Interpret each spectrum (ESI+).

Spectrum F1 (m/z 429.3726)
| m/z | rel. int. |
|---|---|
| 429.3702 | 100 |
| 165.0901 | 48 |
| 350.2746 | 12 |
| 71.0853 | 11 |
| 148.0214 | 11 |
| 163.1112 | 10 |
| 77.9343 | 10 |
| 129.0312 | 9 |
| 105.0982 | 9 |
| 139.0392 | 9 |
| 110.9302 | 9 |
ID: Ion formula probably C29H49O2+.

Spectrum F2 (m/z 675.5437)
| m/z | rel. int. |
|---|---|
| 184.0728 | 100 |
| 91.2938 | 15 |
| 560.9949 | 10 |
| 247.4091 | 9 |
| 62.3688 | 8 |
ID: Probably SM 32:1;O2, C37H75N2O6P, as [M+H]+. This scan alone may not settle the call.
Peaks: 184.0728: C5H15NO4P+

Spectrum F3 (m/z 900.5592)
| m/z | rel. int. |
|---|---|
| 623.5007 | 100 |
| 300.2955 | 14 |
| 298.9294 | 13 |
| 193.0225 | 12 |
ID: Ion C47H83NO13P+, likely [M+NH4]+ of C47H79O13P; structure open.

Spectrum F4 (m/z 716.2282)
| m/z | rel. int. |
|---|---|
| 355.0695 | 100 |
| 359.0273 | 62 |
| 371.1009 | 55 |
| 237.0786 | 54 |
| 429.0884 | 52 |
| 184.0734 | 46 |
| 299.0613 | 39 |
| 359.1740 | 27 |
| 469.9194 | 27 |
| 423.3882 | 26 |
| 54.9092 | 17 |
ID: Likely siloxane background ion.

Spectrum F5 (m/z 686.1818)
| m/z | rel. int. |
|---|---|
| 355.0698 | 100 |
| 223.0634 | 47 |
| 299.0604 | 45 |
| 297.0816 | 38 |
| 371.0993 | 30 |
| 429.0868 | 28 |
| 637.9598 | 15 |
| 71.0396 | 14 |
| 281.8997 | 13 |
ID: Likely siloxane background ion.

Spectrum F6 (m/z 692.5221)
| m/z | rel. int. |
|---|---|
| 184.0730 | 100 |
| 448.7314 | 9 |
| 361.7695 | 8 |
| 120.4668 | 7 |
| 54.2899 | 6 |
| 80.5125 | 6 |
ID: Probably PC 29:0, C37H74NO8P, as [M+H]+.
Peaks: 184.0730: C5H15NO4P+

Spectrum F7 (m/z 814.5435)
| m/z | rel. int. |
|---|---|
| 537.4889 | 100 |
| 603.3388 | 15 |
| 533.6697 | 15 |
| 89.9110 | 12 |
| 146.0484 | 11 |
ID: Ion formula probably C40H81NO13P+.

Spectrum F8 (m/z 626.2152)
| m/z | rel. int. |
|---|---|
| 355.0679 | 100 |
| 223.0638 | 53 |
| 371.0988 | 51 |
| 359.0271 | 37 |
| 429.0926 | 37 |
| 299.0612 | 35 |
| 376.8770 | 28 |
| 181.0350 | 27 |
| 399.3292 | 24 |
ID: Likely siloxane background ion.

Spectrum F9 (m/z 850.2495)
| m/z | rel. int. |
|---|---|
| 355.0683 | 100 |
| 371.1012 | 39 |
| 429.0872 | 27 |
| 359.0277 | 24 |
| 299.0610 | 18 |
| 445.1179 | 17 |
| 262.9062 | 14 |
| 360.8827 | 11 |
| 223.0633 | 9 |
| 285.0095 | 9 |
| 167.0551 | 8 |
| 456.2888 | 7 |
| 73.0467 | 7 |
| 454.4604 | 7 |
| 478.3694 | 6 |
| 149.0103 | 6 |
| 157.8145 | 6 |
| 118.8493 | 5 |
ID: Likely siloxane background ion.

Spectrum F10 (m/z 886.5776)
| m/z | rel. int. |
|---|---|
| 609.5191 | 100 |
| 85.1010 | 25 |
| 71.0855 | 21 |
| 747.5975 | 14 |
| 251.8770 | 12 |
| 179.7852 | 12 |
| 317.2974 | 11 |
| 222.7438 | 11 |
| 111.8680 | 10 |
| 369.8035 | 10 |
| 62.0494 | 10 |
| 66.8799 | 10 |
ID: Formula: undetermined. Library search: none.

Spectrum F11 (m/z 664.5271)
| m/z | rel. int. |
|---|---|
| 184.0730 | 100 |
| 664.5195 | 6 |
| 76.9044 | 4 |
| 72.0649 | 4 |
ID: Ion C36H75NO7P+, likely [M+H]+ of C36H74NO7P; structure open. Likely class: Glycerophospholipids.
Peaks: 184.0730: C5H15NO4P+ | 664.5195: C36H75NO7P+ (precursor)

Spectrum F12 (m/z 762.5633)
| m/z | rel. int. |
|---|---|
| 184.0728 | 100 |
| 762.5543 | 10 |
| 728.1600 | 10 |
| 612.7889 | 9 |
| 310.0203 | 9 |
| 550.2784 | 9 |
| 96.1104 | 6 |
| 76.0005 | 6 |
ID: Ion C41H81NO9P+, likely [M+H]+ of C41H80NO9P; structure open.
Chance of each structure for C41H81NO9P [M]+: CCCCCCCCC=CCCCCCCOC(=O)OCC(COP(=O)(O)OCC[N+](C)(C)C)OC(=O)CCCCCCCCCCCCCCC, p=0.09 | something else, p=0.91
Peaks: 184.0728: C5H15NO4P+ | 762.5543: C41H81NO9P+ (precursor)

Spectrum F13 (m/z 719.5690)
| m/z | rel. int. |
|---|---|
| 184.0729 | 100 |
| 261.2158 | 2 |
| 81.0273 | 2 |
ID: Ion C39H80N2O7P+, likely [M+H]+ of C39H79N2O7P; structure open.
Peaks: 184.0729: C5H15NO4P+

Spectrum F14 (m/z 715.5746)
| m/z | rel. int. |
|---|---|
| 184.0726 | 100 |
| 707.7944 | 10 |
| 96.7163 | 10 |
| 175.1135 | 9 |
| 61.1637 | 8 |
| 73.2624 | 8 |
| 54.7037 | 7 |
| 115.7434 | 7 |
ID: Probably SM 35:2;O2, C40H79N2O6P, as [M+H]+.
Peaks: 184.0726: C5H15NO4P+

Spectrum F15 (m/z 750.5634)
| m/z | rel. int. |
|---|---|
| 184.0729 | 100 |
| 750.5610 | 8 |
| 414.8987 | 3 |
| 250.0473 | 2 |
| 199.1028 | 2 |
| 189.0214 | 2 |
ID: Ion C40H81NO9P+, likely [M+H]+ of C40H80NO9P; structure open. Likely class: Glycerophospholipids.
Chance of each structure for C40H81NO9P [M]+: CCCCCCCCCCCCCCCC(=O)OC(C(=O)CCCCCCCCCCCCCCC)C(COP(=O)(O)OCC[N+](C)(C)C)OO, p=0.12 | something else, p=0.88
Peaks: 184.0729: C5H15NO4P+ | 750.5610: C40H81NO9P+ (precursor)

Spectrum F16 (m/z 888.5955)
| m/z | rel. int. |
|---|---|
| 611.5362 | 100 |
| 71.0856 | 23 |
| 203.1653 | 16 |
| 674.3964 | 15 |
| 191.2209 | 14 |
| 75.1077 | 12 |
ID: A weak lead: LPI 38:5, C47H83O12P, [M+NH4]+.
Peaks: 71.0856: C5H11+ | 203.1653: C14H21N+• | 611.5362: C41H71O3+

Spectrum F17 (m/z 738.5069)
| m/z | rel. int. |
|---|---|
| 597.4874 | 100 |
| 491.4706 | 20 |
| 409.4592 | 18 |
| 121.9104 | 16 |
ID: Ion formula probably C41H73NO8P+.
Peaks: 597.4874: C39H65O4+

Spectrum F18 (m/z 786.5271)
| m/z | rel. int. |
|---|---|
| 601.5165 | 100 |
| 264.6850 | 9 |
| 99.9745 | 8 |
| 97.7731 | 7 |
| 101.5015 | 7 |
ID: Ion formula probably C42H77NO10P+. Likely class: Glycerophospholipids. This scan alone may not settle the call.
Peaks: 601.5165: C39H69O4+

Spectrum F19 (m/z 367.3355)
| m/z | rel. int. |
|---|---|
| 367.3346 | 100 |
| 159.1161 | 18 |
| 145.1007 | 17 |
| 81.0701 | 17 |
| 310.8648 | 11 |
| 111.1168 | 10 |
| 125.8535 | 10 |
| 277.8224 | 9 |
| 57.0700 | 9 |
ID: Ion formula probably C27H43+.
Peaks: 57.0700: C4H9+ | 81.0701: C6H9+ | 111.1168: C8H15+ | 145.1007: C11H13+ | 159.1161: C12H15+ | 367.3346: C27H43+ (precursor)

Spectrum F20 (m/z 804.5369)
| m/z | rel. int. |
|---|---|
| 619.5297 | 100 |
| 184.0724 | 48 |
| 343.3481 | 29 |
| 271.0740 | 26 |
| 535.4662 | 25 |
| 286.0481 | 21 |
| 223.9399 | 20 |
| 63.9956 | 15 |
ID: Probably PS 36:2;O, C42H78NO11P, as [M+H]+.
Peaks: 184.0724: C5H15NO4P+ | 271.0740: C19H11O2+ | 619.5297: C39H71O5+

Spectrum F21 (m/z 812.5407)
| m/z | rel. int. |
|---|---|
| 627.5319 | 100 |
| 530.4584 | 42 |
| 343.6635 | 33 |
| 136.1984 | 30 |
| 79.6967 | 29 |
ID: Ion formula probably C42H80NNaO10P+. This ion alone may not settle the call.

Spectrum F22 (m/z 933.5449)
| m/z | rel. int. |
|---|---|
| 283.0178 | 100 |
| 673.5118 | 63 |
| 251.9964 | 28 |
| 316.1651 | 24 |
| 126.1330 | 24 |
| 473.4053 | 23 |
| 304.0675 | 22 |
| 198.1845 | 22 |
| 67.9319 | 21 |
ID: Ion C49H83NaO13P+, likely [M+Na]+ of C49H83O13P; structure open.
Peaks: 283.0178: C6H13NaO9P+

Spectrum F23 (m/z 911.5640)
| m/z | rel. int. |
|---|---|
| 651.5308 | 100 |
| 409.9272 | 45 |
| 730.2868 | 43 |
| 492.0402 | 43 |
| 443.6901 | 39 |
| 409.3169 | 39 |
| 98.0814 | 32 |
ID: Ion formula probably C49H84O13P+. This ion alone may not settle the call.

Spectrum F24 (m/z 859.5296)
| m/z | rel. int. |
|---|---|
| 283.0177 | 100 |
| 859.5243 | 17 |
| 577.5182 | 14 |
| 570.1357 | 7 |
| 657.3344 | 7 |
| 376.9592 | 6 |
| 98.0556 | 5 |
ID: Ion C43H81NaO13P+, likely [M+Na]+ of C43H81O13P; structure open.
Peaks: 283.0177: C6H13NaO9P+ | 577.5182: C37H69O4+ | 657.3344: C31H55NaO11P+ | 859.5243: C43H81NaO13P+ (precursor)

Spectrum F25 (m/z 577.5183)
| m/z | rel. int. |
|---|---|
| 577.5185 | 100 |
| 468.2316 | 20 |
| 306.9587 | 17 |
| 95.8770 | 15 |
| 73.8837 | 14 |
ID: Likely inorganic or metal-containing ion.

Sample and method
Species: Homo sapiens
Mass spectrometer: Thermo Q Exactive Orbitrap
Preparation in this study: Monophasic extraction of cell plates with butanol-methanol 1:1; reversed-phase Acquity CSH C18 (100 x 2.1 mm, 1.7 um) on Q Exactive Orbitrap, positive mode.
Sample metadata: strain: CWR22res; genotype: empty vector control; extract: butanol-methanol 1:1; material: prostate cancer cells; condition: CWR22res_EV
Data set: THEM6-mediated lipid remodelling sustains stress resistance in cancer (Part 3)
